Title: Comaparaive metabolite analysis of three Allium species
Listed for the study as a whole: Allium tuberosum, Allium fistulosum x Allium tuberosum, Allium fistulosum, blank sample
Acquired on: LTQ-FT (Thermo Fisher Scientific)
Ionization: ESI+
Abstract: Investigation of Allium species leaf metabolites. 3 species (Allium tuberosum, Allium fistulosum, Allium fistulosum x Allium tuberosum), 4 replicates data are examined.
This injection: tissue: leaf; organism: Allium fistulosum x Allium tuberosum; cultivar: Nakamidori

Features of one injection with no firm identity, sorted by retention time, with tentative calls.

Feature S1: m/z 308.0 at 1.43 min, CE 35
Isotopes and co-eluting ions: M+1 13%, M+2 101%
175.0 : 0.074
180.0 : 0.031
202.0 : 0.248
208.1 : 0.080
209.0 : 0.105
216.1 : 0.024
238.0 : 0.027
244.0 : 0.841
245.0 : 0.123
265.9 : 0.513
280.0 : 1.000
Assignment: Likely inorganic or metal-containing ion. This scan alone may not settle the call. Confidence 0.78.

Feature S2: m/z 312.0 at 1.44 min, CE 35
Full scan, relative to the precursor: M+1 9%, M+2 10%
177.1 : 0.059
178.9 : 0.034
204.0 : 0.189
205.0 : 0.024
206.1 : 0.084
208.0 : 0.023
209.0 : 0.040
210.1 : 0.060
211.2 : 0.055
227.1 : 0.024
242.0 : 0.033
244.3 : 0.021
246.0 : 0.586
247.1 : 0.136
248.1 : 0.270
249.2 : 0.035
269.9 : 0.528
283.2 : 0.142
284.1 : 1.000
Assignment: Likely inorganic or metal-containing ion. This scan alone may not settle the call. Confidence 0.78.

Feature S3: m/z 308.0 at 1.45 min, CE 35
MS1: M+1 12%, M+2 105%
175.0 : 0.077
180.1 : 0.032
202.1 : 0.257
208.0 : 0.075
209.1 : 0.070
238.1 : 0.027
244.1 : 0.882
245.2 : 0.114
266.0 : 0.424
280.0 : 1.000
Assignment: Likely inorganic or metal-containing ion. This scan alone may not settle the call. Confidence 0.78.
